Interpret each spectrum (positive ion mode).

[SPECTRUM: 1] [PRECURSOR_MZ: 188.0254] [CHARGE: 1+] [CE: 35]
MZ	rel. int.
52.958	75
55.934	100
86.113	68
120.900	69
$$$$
Reads as inorganic or metal-containing ion. Confidence 0.65. Eluted at 444 s.

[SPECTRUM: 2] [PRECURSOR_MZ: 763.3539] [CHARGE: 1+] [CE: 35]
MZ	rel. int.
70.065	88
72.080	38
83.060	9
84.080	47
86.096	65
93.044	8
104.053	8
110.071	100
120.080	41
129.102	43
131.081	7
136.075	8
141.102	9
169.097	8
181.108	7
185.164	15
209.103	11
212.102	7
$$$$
No annotation. The spectrum may be mixed. Eluted at 445 s.

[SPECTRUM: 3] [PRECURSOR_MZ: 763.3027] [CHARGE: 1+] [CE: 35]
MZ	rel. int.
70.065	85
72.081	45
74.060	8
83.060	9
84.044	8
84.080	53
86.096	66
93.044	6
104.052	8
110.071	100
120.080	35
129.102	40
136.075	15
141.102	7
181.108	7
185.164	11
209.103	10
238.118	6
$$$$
No confident match or formula. The spectrum may be mixed. Eluted at 446 s.

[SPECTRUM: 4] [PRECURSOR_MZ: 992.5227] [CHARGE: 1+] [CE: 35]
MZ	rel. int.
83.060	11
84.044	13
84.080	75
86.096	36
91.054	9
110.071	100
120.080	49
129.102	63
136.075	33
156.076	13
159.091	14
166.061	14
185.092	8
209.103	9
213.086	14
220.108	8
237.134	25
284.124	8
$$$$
Unknown. The spectrum may be mixed. Eluted at 448 s.

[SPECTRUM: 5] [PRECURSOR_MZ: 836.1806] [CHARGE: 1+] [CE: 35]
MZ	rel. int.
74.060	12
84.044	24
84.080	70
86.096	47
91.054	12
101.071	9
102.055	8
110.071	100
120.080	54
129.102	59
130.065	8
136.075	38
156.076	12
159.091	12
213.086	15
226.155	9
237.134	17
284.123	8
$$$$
No annotation. The spectrum may be mixed. Eluted at 449 s.

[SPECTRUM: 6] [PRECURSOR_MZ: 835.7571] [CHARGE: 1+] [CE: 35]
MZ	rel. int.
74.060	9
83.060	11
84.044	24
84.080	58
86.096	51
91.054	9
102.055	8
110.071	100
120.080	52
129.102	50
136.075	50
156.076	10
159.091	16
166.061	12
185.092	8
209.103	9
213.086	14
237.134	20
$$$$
Unassigned. The spectrum may be mixed. Eluted at 449 s.

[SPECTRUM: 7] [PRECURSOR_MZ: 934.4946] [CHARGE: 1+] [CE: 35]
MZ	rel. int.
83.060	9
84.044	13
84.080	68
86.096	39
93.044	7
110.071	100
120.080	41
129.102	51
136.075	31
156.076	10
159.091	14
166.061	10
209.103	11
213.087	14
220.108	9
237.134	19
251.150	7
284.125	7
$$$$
Unknown. The spectrum may be mixed. Eluted at 450 s.

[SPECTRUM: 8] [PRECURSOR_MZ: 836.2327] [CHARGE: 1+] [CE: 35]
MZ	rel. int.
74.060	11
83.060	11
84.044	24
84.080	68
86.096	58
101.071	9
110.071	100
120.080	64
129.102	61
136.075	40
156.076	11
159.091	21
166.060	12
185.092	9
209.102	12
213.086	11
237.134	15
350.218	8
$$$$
No confident match or formula. The spectrum may be mixed. Eluted at 450 s.

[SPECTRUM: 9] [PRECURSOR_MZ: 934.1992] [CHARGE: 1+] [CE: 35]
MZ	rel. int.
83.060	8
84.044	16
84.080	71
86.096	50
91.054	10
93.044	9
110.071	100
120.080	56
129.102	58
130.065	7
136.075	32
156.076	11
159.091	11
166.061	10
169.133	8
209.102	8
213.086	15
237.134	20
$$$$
Unknown. The spectrum may be mixed. Eluted at 451 s.

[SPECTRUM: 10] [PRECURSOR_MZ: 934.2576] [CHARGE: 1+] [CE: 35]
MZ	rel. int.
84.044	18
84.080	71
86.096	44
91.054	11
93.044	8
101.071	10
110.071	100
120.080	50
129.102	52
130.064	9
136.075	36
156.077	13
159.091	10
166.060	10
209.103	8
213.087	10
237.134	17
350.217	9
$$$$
Unassigned. The spectrum may be mixed. Eluted at 452 s.

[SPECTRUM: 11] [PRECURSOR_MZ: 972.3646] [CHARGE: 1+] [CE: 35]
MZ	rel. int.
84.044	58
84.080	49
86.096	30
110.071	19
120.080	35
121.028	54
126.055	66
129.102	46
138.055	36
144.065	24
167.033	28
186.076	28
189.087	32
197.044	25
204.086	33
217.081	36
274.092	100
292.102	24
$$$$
No annotation. The spectrum may be mixed. Eluted at 454 s.

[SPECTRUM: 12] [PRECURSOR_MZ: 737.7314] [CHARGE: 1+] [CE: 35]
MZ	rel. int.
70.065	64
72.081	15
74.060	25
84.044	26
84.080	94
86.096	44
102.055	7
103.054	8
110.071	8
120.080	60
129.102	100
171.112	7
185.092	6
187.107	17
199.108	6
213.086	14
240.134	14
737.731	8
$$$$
Not annotated. The spectrum may be mixed. Eluted at 458 s.

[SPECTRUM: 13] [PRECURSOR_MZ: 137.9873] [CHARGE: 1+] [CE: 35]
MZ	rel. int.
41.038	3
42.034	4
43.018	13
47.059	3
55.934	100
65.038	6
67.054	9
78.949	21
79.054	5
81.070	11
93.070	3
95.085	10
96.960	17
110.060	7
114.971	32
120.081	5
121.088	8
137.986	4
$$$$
Unassigned. Eluted at 462 s.

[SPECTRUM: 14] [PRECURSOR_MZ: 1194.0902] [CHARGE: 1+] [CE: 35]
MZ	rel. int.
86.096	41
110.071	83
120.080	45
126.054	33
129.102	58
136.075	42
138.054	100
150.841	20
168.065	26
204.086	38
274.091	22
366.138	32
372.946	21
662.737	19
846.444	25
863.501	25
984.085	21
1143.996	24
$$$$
No annotation. Eluted at 463 s.

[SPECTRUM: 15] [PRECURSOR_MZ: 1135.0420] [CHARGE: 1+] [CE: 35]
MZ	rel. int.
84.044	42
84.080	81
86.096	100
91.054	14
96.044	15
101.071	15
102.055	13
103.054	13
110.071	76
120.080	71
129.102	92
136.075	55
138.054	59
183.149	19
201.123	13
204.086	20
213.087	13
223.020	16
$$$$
No annotation. Eluted at 463 s.

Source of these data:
Sample origin: Homo sapiens
Mass spectrometer: Thermo Orbitrap Fusion Lumos Tribrid
Run details: material: bone marrow serum; treatment: CD19 CAR T cell therapy; clinical group: leukemia, long-term responder to CD19 CAR T therapy; method: reversed-phase positive; time: day 28 after CAR T infusion; sample source: Bone marrow serum
Study: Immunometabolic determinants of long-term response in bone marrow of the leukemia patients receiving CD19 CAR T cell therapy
